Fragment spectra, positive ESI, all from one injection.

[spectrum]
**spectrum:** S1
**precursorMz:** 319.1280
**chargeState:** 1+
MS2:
135.1071:61,197.1286:72,211.0865:896 C13H11N2O+
291.8145:66,301.1174:1000 C16H17N2O4+,319.1276:653 C16H19N2O5+ (precursor)
Assignment: Likely formula C16H18N2O5 ([M+H]+, ion C16H19N2O5+). A better scan would help confirm this. Observed at 0.6 min.
Chance of each structure for C16H18N2O5 [M+H]+: 1-(9H-pyrido[3,4-b]indol-1-yl)pentane-1,2,3,4,5-pentol, OCC(O)C(O)C(O)C(O)c1nccc2c1[nH]c1ccccc12 (in silico), p=0.08; OCc1cc2c([nH]c3ccccc32)c(C(O)C(O)C(O)CO)n1, p=0.04; 1-(1H-perimidin-2-yl)pentane-1,2,3,4,5-pentol, OCC(O)C(O)C(O)C(O)C1=Nc2cccc3cccc(c23)N1, p=0.03; not listed, p=0.85

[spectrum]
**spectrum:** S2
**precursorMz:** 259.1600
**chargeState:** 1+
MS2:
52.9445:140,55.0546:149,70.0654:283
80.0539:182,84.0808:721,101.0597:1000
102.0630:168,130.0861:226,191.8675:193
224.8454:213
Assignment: Fragments with one fitting formula: 84.0808 C5H10N+, 70.0654 C4H8N+, 55.0546 C4H7+. No formula scored well. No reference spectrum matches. Observed at 0.7 min.

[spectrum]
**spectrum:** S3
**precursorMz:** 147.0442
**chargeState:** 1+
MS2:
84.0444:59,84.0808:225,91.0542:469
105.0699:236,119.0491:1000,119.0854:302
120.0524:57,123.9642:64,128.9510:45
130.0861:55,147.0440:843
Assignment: Precursor loses CO to 119.0491. Fragments with one fitting formula: 91.0542 C7H7+, 84.0808 C5H10N+, 84.0444 C4H6NO+. No formula scored well. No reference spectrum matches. Observed at 2.6 min.

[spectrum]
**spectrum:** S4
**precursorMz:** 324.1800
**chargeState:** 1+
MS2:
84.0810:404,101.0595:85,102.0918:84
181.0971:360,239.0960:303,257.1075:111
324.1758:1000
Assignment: Fragments with one fitting formula: 102.0918 C5H12NO+, 101.0595 C5H9O2+, 84.0810 C5H10N+. No formula scored well. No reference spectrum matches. Observed at 2.6 min.

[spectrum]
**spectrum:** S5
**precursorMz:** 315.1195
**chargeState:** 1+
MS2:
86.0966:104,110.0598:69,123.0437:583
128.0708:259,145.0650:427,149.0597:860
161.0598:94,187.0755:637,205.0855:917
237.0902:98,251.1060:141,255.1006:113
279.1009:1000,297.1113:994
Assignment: Fragments with one fitting formula: 128.0708 C6H10NO2+, 123.0437 C7H7O2+, 110.0598 C6H8NO+, 86.0966 C5H12N+. No formula scored well. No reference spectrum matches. Observed at 2.7 min.

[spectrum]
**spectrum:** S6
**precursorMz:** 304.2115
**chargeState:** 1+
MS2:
50.9985:38,84.0809:193 C5H10N+,100.0751:74 C5H10NO+
101.0591:66 C5H9O2+,112.0756:266 C6H10NO+,130.0864:93 C6H12NO2+
151.1115:71 C10H15O+,157.0186:43,160.9557:44
200.1746:59,250.1813:82,286.1997:286
304.2115:1000 C15H30NO5+ (precursor)
Assignment: Likely formula C15H29NO5 ([M+H]+, ion C15H30NO5+). Observed at 2.7 min.

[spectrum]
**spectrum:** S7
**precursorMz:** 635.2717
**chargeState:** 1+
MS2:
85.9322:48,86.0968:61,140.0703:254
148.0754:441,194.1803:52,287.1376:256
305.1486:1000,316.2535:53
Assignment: Fragments with one fitting formula: 140.0703 C7H10NO2+, 86.0968 C5H12N+. No formula scored well. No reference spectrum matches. Observed at 3.1 min.

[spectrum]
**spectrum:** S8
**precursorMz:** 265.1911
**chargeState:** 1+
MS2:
55.0547:257 C4H7+,61.8890:70,83.0491:93 C5H7O+
101.0597:419 C5H9O2+,105.9579:66,109.0762:142 C6H9N2+
133.1601:76,138.0919:62 C8H12NO+,165.1382:537 C10H17N2+
209.2541:71,265.1913:1000 C15H25N2O2+ (precursor)
Assignment: Ion formula probably C15H25N2O2+. Observed at 3.1 min.

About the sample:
Organism or sample type: Rattus norvegicus
Mass spectrometer: Q Exactive
Preparation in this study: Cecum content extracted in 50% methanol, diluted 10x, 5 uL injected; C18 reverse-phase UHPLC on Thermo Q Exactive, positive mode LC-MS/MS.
Setting: site MI
Extract: 50% MeOH
Method: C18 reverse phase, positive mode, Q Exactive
Material: cecum
Study: CMI - SEED - Cecum Metabolomics
Accession: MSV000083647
